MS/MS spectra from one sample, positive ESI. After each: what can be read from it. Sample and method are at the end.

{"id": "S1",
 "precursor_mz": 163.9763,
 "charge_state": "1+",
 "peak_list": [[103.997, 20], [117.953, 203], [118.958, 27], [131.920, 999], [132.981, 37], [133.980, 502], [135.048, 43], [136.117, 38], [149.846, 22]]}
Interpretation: Reads as inorganic or metal-containing ion. Estimated probability 0.65. RT = 1109 s

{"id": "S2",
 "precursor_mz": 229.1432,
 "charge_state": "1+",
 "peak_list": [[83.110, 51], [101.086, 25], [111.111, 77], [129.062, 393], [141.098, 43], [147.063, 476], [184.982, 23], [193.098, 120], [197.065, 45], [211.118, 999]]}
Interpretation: Composition C12H21O4+; not identified further. A better scan would help confirm this. Much of the strong signal is not assigned to this ion. RT = 1110 s

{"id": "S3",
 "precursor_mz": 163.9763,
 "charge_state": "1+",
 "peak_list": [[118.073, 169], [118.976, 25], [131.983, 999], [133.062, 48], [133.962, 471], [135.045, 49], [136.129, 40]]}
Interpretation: Reads as inorganic or metal-containing ion. Estimated probability 0.80. RT = 1110 s

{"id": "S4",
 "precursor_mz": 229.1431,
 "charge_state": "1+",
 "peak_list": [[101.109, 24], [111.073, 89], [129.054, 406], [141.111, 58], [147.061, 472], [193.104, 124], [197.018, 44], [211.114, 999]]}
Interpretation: Composition C12H21O4+; not identified further. A better scan would help confirm this. Much of the strong signal is not assigned to this ion. RT = 1111 s

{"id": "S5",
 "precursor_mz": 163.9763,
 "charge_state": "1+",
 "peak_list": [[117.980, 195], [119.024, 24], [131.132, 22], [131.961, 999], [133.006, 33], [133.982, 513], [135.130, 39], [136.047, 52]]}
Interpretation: Reads as inorganic or metal-containing ion. A better scan would help confirm this. Estimated probability 0.78. RT = 1111 s

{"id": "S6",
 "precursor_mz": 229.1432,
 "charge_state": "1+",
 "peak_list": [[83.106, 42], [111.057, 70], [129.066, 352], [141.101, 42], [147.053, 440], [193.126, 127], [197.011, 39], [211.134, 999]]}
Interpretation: Tentative composition C12H21O4+. A better scan would help confirm this. Estimated probability 0.86. RT = 1112 s.
Peak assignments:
  211.134 = C12H19O3+ (loss of H2O)

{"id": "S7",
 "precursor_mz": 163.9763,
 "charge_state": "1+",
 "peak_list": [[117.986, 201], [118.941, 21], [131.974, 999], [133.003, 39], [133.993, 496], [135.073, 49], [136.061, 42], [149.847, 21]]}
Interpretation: Reads as inorganic or metal-containing ion. A better scan would help confirm this. Estimated probability 0.70. RT = 1112 s

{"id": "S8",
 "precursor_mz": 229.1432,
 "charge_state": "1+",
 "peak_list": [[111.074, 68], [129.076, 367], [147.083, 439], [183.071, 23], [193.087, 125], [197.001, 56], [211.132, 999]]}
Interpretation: Tentative composition C12H21O4+. A better scan would help confirm this. Estimated probability 0.86. RT = 1113 s.
Peak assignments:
  211.132 = C12H19O3+ (loss of H2O)

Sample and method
Source: Homo sapiens
Acquired on: LTQ Orbitrap Velos (Thermo Scientific)
Preparation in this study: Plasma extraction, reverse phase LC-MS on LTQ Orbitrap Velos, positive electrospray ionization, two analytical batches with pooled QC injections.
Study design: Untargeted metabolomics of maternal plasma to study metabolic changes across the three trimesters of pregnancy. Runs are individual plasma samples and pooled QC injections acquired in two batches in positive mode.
This injection: material: maternal plasma
Study: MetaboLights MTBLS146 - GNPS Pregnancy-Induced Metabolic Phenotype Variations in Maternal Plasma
